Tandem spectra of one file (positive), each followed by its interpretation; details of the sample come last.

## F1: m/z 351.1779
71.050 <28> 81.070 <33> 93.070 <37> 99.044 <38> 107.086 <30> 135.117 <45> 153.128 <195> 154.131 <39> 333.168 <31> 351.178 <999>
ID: C17H28NaO6+; most likely C17H28O6 as [M+Na]+. No structure assigned. Retention time: 2.6 min.
Peak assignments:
- 351.178: C17H28NaO6+ (precursor)
- 333.168: C17H26NaO5+
- 153.128: C10H17O+
- 135.117: C10H15+
- 107.086: C8H11+
- 99.044: C5H7O2+
- 93.070: C7H9+
- 81.070: C6H9+
- 71.050: C4H7O+

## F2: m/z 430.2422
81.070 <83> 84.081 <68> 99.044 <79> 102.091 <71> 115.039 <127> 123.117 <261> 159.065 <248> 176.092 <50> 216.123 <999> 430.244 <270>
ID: Likely COC(=O)CCC(=O)OCCN1C(C)(C)CC(OC(=O)CCC(=O)OC)CC1(C)C (C21H35NO8, [M+H]+). Retention time: 2.6 min.
Peak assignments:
- 430.244: C21H36NO8+ (precursor)
- 216.123: C10H18NO4+
- 176.092: C7H14NO4+
- 159.065: C7H11O4+ from *CCOC(=O)CCC(=O)OC
- 123.117: C9H15+
- 115.039: C5H7O3+ from *C(=O)CCC(=O)OC
- 102.091: C5H12NO+
- 99.044: C5H7O2+
- 84.081: C5H10N+ tetrahydropyridinium (piperidine type)
- 81.070: C6H9+
Chance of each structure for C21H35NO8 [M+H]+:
- COC(=O)CCC(=O)OCCN1C(C)(C)CC(OC(=O)CCC(=O)OC)CC1(C)C (0.77)
- other (0.23)

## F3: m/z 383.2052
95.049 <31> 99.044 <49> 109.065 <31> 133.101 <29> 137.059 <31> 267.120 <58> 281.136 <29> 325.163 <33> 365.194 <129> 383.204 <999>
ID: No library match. Formula candidates: C14H32N4O6P+ 0.17. Precursor loses H2O to 365.194. Retention time: 2.6 min.

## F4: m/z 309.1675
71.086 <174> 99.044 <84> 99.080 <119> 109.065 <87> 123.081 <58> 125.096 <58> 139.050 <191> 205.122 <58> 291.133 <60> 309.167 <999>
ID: Ion formula probably C15H26NaO5+. Another ion of the same compound would help confirm this. Retention time: 2.6 min.
Peak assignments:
- 309.167: C15H26NaO5+ (precursor)
- 205.122: C13H17O2+
- 109.065: C7H9O+
- 99.080: C6H11O+
- 99.044: C5H7O2+
- 71.086: C5H11+

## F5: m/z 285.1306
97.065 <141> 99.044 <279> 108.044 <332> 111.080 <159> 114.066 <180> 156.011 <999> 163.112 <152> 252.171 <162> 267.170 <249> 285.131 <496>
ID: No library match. Formula: undetermined. Retention time: 2.6 min.

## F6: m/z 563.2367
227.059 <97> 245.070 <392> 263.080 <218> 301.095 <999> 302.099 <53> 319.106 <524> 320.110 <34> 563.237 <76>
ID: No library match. Formula candidates: C29H36N2NaO8+ 0.12. Retention time: 2.6 min.

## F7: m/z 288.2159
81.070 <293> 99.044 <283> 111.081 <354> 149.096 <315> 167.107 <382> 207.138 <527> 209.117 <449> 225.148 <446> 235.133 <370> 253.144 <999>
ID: Ion formula probably C15H30NO4+. A better scan would help confirm this. Retention time: 2.6 min.
Peak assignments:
- 225.148: C13H21O3+
- 207.138: C13H19O2+
- 149.096: C10H13O+
- 111.081: C7H11O+
- 99.044: C5H7O2+
- 81.070: C6H9+

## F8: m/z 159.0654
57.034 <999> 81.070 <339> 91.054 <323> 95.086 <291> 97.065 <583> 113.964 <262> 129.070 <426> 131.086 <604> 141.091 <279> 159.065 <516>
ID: C7H11O4+; most likely C7H10O4 as [M+H]+. No structure assigned. Retention time: 2.6 min.

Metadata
Organism or sample type: Homo sapiens
Acquired on: Q Exactive
Run details: clinical group: healthy; extract: ethanol-water (9:1); material: anal region; method: C18 positive ESI, Q Exactive
Title: Amerindians UrbanizationGradient
MassIVE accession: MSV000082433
